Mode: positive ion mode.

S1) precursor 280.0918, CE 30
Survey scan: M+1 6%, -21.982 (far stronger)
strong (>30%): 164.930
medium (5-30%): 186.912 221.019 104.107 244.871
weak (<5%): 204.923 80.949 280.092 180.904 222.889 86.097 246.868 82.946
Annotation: The ion is C8H20NNaO6P+. Some main peaks are unassigned, so the spectrum may be mixed. RT = 58 s

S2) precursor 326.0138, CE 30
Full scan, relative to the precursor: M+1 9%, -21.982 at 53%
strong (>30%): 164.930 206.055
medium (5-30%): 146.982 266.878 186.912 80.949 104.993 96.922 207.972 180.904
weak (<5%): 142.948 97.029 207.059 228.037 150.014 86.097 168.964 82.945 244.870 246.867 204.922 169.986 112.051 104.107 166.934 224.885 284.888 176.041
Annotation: Reads as inorganic or metal-containing ion. RT = 58 s

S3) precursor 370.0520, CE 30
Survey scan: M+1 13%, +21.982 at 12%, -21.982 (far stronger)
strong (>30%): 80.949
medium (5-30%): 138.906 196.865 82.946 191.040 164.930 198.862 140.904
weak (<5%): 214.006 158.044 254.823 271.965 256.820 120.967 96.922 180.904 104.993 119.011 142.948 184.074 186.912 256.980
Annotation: Reads as inorganic or metal-containing ion. RT = 58 s

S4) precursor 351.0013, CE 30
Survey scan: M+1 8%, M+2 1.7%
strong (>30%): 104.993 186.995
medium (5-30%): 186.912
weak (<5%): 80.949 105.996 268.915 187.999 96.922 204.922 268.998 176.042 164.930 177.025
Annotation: Likely salt cluster ion: C8H12O8Na5+. RT = 59 s

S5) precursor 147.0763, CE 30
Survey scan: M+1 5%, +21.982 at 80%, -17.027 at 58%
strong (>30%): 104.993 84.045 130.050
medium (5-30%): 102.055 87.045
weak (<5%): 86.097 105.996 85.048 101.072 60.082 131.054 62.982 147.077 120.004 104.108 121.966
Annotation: Likely Glutamine, NC(=O)CCC(N)C(=O)O (C5H10N2O3, [M+H]+). Some main peaks are unassigned, so the spectrum may be mixed. RT = 59 s

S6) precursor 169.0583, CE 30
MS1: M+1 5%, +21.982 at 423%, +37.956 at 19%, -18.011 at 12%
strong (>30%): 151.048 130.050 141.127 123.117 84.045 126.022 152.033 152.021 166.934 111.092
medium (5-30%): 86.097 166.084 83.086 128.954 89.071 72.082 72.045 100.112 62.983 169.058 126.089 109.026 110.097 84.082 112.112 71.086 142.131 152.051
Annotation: The ion is C5H10N2NaO3+. This ion alone may not settle the call. RT = 59 s

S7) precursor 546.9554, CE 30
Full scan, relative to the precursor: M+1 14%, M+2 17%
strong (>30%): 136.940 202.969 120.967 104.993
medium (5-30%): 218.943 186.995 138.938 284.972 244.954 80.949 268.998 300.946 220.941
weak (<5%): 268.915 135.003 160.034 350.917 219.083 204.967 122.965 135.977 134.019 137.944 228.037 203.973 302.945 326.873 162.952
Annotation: Reads as inorganic or metal-containing ion. RT = 63 s

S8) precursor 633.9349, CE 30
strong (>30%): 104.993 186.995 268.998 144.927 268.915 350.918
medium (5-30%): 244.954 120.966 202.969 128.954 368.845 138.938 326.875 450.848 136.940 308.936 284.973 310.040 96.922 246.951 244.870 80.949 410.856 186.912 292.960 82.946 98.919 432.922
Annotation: Reads as inorganic or metal-containing ion. The spectrum may be mixed. RT = 65 s

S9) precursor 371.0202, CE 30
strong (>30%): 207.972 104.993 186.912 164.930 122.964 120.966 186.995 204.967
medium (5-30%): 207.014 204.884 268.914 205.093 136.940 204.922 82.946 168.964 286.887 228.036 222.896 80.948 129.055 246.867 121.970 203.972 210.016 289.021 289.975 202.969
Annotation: Reads as inorganic or metal-containing ion. RT = 67 s

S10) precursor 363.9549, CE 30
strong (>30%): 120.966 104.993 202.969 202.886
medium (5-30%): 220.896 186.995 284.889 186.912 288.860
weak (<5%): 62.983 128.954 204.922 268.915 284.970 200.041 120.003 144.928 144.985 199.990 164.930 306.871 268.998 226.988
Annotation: Reads as inorganic or metal-containing ion. RT = 67 s

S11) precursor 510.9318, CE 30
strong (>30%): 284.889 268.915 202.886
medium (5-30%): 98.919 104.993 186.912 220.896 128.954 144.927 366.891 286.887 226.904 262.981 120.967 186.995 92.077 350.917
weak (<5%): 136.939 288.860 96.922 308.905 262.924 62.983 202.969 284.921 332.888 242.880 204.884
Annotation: Reads as inorganic or metal-containing ion. RT = 68 s

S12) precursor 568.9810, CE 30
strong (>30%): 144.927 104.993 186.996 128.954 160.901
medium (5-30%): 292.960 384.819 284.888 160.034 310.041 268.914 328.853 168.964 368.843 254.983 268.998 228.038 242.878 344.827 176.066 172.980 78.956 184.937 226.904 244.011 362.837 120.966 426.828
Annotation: Reads as inorganic or metal-containing ion. The spectrum may be mixed. RT = 68 s

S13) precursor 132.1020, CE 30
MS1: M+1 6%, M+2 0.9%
strong (>30%): 86.097 [C5H12N+ (loss of CH2O2)] 90.092 [C4H12NO+ (loss of C2H2O)]
medium (5-30%): 72.082 [C4H10N+ (loss of C2H4O2)] 128.954 90.056 [C3H8NO2+ (loss of C3H6)] 87.100 84.045 [C4H6NO+ (loss of C2H8O)]
weak (<5%): 130.159 58.066 100.112 88.113 62.983 132.102 [precursor] 70.066 115.136 130.050 91.095 74.024 86.061 69.071 102.092 88.076 84.081 114.128 116.071 73.089
Annotation: Tentatively Leucine, CC(C)CC(N)C(=O)O or a related isomer (C6H13NO2, [M+H]+). Class: Carboxylic acids and derivatives. RT = 70 s.
Structure candidates for C6H13NO2 [M+H]+, most likely first: Leucine, CC(C)CC(N)C(=O)O, p=50%; Isoleucine, CCC(C)C(N)C(=O)O, p=9%; other, p=41%

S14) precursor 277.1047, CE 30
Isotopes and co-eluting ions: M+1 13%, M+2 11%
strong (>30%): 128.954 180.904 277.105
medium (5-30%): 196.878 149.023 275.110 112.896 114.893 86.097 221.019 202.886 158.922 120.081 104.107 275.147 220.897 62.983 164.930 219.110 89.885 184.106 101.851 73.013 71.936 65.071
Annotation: Small ions: 120.081 C8H10N+, 104.107 C5H14NO+, 86.097 C5H12N+. RT = 70 s

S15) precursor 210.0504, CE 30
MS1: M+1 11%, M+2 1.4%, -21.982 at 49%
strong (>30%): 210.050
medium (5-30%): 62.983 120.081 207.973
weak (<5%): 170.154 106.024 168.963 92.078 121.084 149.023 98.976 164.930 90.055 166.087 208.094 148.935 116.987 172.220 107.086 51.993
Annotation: Small ions: 90.055 C3H8NO2+. RT = 71 s

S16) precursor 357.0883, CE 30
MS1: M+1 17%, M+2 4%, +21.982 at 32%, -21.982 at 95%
strong (>30%): 103.076 [C5H11O2+] 198.053 [C10H9NNaO2+] 182.024 192.039 [C8H9NaO4+•] 261.021 [C11H10NaO4S+ (loss of C5H8N2)] 164.930
medium (5-30%): 210.050 [C14H10S+•] 59.050 [C3H7O+] 129.102 [C6H13N2O+] 128.954 186.912 87.045 [C4H7O2+] 101.096 [C6H13O+] 222.121 104.079 86.097 [C5H12N+] 221.902
Annotation: [M+Na]+ of C16H18N2O4S; probably Penicillin G, CC1(C)SC2C(NC(=O)Cc3ccccc3)C(=O)N2C1C(=O)O or a near isomer. RT = 71 s.
Structure candidates for C16H18N2O4S [M+Na]+, most likely first: Penicillin G, CC1(C)SC2C(NC(=O)Cc3ccccc3)C(=O)N2C1C(=O)O, p=71%; other, p=29%

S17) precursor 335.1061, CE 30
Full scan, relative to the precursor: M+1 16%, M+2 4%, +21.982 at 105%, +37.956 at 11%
strong (>30%): 104.993 160.043 [C6H10NO2S+] 176.071 [C10H10NO2+] 186.995 128.954
medium (5-30%): 186.912 114.038 [C5H8NS+] 90.977 177.074 180.905 164.930 91.055 [C7H7+] 172.980 204.922 162.038 [C9H8NS+] 92.077 189.070 98.024 [C4H4NO2+] 161.047
weak (<5%): 219.082 333.188 53.959 59.920
Annotation: [M+H]+ of C16H18N2O4S; probably Penicillin G, CC1(C)SC2C(NC(=O)Cc3ccccc3)C(=O)N2C1C(=O)O or a near isomer. Class: Peptidomimetics. RT = 72 s.
Structure candidates for C16H18N2O4S [M+H]+, most likely first: Penicillin G, CC1(C)SC2C(NC(=O)Cc3ccccc3)C(=O)N2C1C(=O)O, p=39%; other, p=61%

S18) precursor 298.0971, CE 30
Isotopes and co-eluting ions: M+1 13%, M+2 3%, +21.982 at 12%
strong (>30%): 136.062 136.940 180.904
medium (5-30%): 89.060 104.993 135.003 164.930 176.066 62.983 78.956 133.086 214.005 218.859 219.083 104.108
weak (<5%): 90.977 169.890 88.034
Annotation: Small ions: 104.108 C5H14NO+, 89.060 C4H9O2+. RT = 72 s

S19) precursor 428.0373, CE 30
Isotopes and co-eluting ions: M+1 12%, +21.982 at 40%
strong (>30%): 136.062
medium (5-30%): 288.860 164.930 177.033 130.050 [C5H8NO3+] 144.927 202.887 328.853 348.069 186.912 128.953 137.065 97.051 255.061
Annotation: Tentatively Adenosine 5'-diphosphate, Nc1ncnc2c1ncn2C1OC(COP(=O)(O)OP(=O)(O)O)C(O)C1O or a related isomer (C10H15N5O10P2, [M+H]+). Class: Purine nucleotides. RT = 75 s.
Structure candidates for C10H15N5O10P2 [M+H]+, most likely first: Adenosine 3',5'-diphosphate, Nc1ncnc2c1ncn2C1OC(COP(=O)(O)O)C(OP(=O)(O)O)C1O, p=19%; Adenosine 5'-diphosphate, Nc1ncnc2c1ncn2C1OC(COP(=O)(O)OP(=O)(O)O)C(O)C1O, p=11%; Nc1ncnc2c1ncn2C1OC(CO)C(OP(=O)(O)OP(=O)(O)O)C1O, p=10%; adenosine-2'-5'-diphosphate, Nc1ncnc2c1ncn2C1OC(COP(=O)(O)O)C(O)C1OP(=O)(O)O, p=7%; Nc1ncnc2c1ncn2C1OC(CO)C(O)C1OP(=O)(O)OP(=O)(O)O, p=4%; other, p=49%

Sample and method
Organism or sample type: Homo sapiens
Acquired on: Thermo Q Exactive Orbitrap
Study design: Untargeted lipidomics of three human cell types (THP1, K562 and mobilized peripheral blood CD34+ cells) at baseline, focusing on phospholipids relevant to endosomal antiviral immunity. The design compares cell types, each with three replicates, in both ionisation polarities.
Sample: strain: THP1; material: cultured cells; genotype: IFITM3 overexpression; group: THP1 Oe-IFITM3; chromatography: Reversed phase; ACQUITY UPLC HSS T3 (150 x 2.1mm,1.8um)
Project: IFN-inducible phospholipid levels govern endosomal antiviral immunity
